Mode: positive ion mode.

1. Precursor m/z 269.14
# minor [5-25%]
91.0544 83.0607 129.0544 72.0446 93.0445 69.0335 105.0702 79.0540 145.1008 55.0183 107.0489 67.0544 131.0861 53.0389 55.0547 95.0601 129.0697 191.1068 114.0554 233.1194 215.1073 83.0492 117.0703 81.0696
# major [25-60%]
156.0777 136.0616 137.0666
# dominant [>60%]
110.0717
Small ions: 145.1008 C11H13+, 131.0861 C10H11+, 129.0544 C6H9O3+, 117.0703 C9H9+, 110.0717 C5H8N3+, 107.0489 C7H7O+, 105.0702 C8H9+, 95.0601 C5H7N2+, 93.0445 C5H5N2+, 91.0544 C7H7+, 83.0607 C4H7N2+, 83.0492 C5H7O+, 81.0696 C6H9+, 79.0540 C6H7+, 72.0446 C3H6NO+, 69.0335 C4H5O+, 67.0544 C5H7+, 55.0547 C4H7+, 55.0183 C3H3O+, 53.0389 C4H5+. Possible markers: 110.0717 (histidine immonium), 91.0544 (benzyl or tropylium). Eluted at 504 s.

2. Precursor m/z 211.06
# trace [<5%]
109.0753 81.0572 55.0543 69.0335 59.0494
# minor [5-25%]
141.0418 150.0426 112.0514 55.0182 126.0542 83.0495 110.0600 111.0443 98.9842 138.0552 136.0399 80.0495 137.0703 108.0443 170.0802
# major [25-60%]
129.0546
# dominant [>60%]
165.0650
Small ions: 138.0552 C7H8NO2+, 129.0546 C6H9O3+, 111.0443 C6H7O2+, 108.0443 C6H6NO+, 83.0495 C5H7O+, 80.0495 C5H6N+, 55.0182 C3H3O+. Eluted at 505 s.

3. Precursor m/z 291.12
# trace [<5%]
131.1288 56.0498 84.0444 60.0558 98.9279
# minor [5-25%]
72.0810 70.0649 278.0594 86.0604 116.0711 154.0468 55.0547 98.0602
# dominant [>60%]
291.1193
Small ions: 131.1288 C5H15N4+, 116.0711 C5H10NO2+, 98.0602 C5H8NO+, 86.0604 C4H8NO+, 84.0444 C4H6NO+, 72.0810 C4H10N+, 70.0649 C4H8N+, 56.0498 C3H6N+, 55.0547 C4H7+. Possible markers: 84.0444 (glutamate or glutamine fragment), 70.0649 (proline immonium). Eluted at 506 s.

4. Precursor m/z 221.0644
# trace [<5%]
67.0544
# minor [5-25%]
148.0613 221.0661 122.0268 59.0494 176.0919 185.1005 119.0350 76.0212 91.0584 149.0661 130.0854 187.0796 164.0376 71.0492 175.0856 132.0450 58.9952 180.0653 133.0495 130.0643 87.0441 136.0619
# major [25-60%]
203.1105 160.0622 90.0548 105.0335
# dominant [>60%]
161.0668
Small ions: 133.0495 C5H9O4+, 90.0548 C3H8NO2+, 87.0441 C4H7O2+, 71.0492 C4H7O+, 59.0494 C3H7O+. Eluted at 507 s.

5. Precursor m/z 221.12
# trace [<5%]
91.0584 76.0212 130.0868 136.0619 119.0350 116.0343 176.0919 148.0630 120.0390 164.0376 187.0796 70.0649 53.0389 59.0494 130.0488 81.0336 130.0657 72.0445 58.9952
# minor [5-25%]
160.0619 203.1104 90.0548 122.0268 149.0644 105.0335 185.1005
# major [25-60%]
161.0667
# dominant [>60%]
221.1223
Small ions: 59.0494 C3H7O+. Eluted at 508 s.

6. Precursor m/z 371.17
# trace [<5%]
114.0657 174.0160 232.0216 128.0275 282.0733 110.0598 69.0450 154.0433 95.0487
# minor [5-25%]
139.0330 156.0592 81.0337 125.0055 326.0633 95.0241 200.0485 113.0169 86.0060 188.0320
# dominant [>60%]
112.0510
Small ions: 112.0510 C4H6N3O+, 95.0241 C4H3N2O+, 81.0337 C5H5O+. Eluted at 510 s.

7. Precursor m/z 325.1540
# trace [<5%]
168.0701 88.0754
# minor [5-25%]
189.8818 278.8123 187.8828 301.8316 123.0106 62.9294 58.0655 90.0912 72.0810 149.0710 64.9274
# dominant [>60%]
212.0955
Small ions: 90.0912 C4H12NO+, 72.0810 C4H10N+, 58.0655 C3H8N+. Eluted at 520 s.

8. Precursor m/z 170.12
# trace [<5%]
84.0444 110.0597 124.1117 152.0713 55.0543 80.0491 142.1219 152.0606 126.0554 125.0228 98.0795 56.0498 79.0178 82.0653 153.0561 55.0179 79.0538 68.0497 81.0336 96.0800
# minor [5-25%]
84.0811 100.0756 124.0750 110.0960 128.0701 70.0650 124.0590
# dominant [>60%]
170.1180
Small ions: 126.0554 C6H8NO2+. Eluted at 523 s.

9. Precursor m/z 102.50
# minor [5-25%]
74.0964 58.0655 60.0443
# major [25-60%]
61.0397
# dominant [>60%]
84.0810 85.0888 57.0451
No annotation. Eluted at 537 s.

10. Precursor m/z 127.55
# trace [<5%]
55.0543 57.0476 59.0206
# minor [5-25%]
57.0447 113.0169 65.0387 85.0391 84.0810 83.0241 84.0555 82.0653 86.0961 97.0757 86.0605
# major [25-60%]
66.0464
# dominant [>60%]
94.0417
No confident match or formula. Eluted at 548 s.

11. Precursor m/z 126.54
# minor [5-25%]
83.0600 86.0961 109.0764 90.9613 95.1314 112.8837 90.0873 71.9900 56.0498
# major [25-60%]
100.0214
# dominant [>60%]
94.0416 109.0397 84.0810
Not annotated. Eluted at 552 s.

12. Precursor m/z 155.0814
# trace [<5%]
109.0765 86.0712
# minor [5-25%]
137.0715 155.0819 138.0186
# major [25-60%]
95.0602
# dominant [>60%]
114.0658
Small ions: 114.0658 C4H8N3O+, 95.0602 C5H7N2+. Eluted at 566 s.

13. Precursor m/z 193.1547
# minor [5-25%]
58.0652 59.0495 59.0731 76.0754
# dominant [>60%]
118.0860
Small ions: 118.0860 C5H12NO2+, 76.0754 C3H10NO+, 59.0495 C3H7O+, 58.0652 C3H8N+. Eluted at 574 s.

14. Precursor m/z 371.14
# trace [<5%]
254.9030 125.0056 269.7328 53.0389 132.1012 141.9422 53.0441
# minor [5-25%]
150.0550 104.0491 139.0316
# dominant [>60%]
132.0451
Small ions: 104.0491 C7H6N+. Eluted at 579 s.

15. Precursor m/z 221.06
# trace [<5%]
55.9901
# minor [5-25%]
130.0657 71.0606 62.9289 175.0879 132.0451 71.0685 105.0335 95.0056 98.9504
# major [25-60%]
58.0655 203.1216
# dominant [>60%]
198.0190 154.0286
Small ions: 71.0606 C3H7N2+, 58.0655 C3H8N+. Eluted at 590 s.

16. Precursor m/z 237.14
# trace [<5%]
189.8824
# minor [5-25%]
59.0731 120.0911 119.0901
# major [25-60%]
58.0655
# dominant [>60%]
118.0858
Small ions: 58.0655 C3H8N+. Eluted at 592 s.

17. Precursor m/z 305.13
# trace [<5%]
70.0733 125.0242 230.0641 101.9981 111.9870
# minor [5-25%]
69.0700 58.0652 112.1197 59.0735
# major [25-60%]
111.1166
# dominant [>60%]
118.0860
Small ions: 118.0860 C5H12NO2+, 111.1166 C8H15+, 69.0700 C5H9+, 58.0652 C3H8N+. Eluted at 598 s.

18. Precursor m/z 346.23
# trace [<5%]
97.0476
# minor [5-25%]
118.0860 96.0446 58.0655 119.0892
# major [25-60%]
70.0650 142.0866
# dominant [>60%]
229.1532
Small ions: 142.0866 C7H12NO2+, 118.0860 C5H12NO2+, 96.0446 C5H6NO+, 70.0650 C4H8N+, 58.0655 C3H8N+. Possible markers: 70.0650 (proline immonium). Eluted at 602 s.

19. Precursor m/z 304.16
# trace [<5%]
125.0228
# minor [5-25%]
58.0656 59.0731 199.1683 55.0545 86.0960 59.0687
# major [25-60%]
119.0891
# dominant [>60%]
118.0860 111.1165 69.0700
Small ions: 86.0960 C5H12N+, 69.0700 C5H9+, 58.0656 C3H8N+, 55.0545 C4H7+. Eluted at 605 s.

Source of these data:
Sample origin: Homo sapiens
Instrument: Q Exactive
Smoking: NonSmoker
Extract: chloroform/methanol/water (1:3:1)
Clinical group: resistant hypertension patients
Material: urine
Method: pHILIC, Q Exactive, positive mode MS/MS
Project: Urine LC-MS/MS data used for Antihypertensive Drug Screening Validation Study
